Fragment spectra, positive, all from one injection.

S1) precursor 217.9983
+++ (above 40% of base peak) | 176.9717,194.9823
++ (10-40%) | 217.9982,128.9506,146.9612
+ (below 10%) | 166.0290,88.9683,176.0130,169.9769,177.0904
Reads as inorganic or metal-containing ion. tR 3.9 min.

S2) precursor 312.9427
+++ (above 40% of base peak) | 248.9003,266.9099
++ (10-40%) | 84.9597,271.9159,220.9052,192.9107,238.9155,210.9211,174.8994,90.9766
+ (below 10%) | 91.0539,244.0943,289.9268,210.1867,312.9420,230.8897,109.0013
Reads as inorganic or metal-containing ion. tR 3.9 min.

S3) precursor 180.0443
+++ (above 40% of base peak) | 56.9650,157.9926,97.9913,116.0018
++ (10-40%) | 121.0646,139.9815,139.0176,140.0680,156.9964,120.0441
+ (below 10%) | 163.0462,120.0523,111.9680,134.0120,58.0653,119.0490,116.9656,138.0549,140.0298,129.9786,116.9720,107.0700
Fragments with one fitting formula: 58.0653 C3H8N+. Formula: undetermined. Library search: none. tR 3.9 min.

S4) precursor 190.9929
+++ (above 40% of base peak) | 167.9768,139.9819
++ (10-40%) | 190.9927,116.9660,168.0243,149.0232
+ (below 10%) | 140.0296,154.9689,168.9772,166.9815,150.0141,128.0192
Reads as inorganic or metal-containing ion. tR 3.7 min.

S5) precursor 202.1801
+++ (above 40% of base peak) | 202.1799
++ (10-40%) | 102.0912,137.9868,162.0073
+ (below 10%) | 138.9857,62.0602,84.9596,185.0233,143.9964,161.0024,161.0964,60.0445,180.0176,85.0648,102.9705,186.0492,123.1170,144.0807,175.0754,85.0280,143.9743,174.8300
[M+H]+ of C11H23NO2; best candidate, uncertain: 4-Hydroxy-1-(2-hydroxyethyl)-2,2,6,6-tetramethylpiperidine, CC1(C)CC(O)CC(C)(C)N1CCO. tR 3.9 min.

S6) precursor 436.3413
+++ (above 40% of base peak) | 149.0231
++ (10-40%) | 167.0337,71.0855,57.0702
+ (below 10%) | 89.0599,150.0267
Likely formula C26H42O4 ([M+NH4]+, ion C26H46NO4+). Class: Benzene and substituted derivatives. tR 3.7 min.
Structure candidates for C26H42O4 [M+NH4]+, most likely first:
11% Dinonyl phthalate, CCCCCCCCCOC(=O)c1ccccc1C(=O)OCCCCCCCCC
5% Octyl decyl phthalate, CCCCCCCCCCOC(=O)c1ccccc1C(=O)OCCCCCCCC
4% 1-O-heptyl 2-O-undecyl benzene-1,2-dicarboxylate, CCCCCCCCCCCOC(=O)c1ccccc1C(=O)OCCCCCCC
3% bis(2-ethylheptyl) benzene-1,2-dicarboxylate, CCCCCC(CC)COC(=O)c1ccccc1C(=O)OCC(CC)CCCCC
77% none of these
Peak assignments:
57.0702: C4H9+
71.0855: C5H11+
149.0231: C8H5O3+
167.0337: C8H7O4+

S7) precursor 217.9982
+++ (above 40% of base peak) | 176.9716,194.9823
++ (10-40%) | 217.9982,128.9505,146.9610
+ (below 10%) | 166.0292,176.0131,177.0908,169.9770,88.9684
Reads as inorganic or metal-containing ion. tR 3.7 min.

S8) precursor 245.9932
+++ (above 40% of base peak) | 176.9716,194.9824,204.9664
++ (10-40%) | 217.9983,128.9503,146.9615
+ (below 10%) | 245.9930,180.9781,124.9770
Reads as inorganic or metal-containing ion. tR 3.9 min.

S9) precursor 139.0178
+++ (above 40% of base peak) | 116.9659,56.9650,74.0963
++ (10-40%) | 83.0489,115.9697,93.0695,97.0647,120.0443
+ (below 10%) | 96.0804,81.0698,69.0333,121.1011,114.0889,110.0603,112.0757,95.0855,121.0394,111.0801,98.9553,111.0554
Likely calcium adduct ion: CaC4H7N2O+. A better scan would help confirm this. tR 3.8 min.

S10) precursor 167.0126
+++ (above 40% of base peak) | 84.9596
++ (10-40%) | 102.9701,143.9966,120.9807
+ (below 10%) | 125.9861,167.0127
Reads as inorganic or metal-containing ion. tR 3.9 min.

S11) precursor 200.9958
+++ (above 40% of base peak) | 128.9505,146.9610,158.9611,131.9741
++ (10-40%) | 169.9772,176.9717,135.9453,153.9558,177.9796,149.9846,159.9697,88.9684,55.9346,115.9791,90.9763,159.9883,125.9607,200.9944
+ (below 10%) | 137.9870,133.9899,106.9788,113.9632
Reads as inorganic or metal-containing ion. tR 3.8 min.

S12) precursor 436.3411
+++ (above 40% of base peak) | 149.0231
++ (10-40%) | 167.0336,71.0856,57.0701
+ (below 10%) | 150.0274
Likely formula C26H42O4 ([M+NH4]+, ion C26H46NO4+). Class: Benzene and substituted derivatives. tR 3.9 min.
Structure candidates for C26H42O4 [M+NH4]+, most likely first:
11% Dinonyl phthalate, CCCCCCCCCOC(=O)c1ccccc1C(=O)OCCCCCCCCC
5% Octyl decyl phthalate, CCCCCCCCCCOC(=O)c1ccccc1C(=O)OCCCCCCCC
4% 1-O-heptyl 2-O-undecyl benzene-1,2-dicarboxylate, CCCCCCCCCCCOC(=O)c1ccccc1C(=O)OCCCCCCC
3% bis(2-ethylheptyl) benzene-1,2-dicarboxylate, CCCCCC(CC)COC(=O)c1ccccc1C(=O)OCC(CC)CCCCC
77% none of these
Peak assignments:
57.0701: C4H9+
71.0856: C5H11+
149.0231: C8H5O3+
167.0336: C8H7O4+

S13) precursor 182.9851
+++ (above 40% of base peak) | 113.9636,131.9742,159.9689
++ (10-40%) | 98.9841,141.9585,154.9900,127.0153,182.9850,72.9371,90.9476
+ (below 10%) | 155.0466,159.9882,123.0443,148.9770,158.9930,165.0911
Likely iron adduct ion: FeC5H7N2O2+. tR 3.8 min.

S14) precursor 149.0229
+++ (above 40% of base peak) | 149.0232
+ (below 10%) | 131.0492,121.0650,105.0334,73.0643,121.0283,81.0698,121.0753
Tentative composition C8H5O3+. Possibly formed in the source. tR 4.0 min.

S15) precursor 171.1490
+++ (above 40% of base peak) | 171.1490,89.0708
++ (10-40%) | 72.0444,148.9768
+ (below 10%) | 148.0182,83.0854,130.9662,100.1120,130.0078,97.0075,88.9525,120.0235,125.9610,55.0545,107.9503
Likely formula C9H18N2O ([M+H]+, ion C9H19N2O+). tR 3.7 min.
Structure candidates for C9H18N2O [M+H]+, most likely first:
49% 3-Cyclohexyl-1,1-dimethylurea, CN(C)C(=O)NC1CCCCC1
51% none of these
Peak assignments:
72.0444: C3H6NO+ (C6H13N lost)
83.0854: C6H11+ (C3H8N2O lost)
89.0708: C3H9N2O+ (C6H10 lost)
100.1120: C6H14N+ (C3H5NO lost)
171.1490: C9H19N2O+ (precursor)

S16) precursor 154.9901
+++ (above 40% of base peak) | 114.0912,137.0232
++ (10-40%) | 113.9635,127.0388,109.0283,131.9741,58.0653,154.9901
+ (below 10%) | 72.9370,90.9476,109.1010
Likely iron adduct ion: FeC4H7N2O+. A better scan would help confirm this. tR 3.8 min.

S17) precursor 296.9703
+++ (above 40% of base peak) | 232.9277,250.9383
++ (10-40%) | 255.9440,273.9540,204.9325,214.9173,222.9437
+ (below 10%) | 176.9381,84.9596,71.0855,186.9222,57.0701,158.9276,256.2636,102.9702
Reads as inorganic or metal-containing ion. tR 3.9 min.

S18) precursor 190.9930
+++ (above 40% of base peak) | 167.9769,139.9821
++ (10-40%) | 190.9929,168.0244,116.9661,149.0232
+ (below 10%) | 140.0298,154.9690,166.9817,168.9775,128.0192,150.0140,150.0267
Reads as inorganic or metal-containing ion. tR 3.9 min.

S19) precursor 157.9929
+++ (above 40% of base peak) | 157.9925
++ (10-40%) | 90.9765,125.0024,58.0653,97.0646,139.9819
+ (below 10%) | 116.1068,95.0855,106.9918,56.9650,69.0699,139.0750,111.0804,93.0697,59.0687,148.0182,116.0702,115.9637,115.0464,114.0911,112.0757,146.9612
Losses from the precursor: H2O to 139.9819. Formula: undetermined. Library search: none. tR 4.0 min.

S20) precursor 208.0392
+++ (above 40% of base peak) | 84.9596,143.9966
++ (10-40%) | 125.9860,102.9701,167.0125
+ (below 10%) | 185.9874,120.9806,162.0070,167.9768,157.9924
Likely calcium adduct ion: CaC7H10N3O2+. tR 3.7 min.

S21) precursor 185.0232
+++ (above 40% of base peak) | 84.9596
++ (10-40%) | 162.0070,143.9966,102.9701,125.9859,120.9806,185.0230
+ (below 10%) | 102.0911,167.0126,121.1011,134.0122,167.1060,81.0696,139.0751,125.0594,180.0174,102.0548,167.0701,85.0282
Likely calcium adduct ion: CaC5H9N2O3+. tR 4.0 min.

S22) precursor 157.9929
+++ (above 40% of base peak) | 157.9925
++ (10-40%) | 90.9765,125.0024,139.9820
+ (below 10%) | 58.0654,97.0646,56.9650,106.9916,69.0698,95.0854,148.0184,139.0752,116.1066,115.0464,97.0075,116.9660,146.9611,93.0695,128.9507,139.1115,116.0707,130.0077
Losses from the precursor: H2O to 139.9820. Formula: undetermined. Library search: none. tR 3.8 min.

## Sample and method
Organism or sample type: Alternaria
Instrument: Q Exactive
Time: 3 weeks
Extract: ethyl acetate
Material: fungal culture extract
Method: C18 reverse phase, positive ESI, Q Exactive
Title: Chemical and Genetic Fungal Diversity
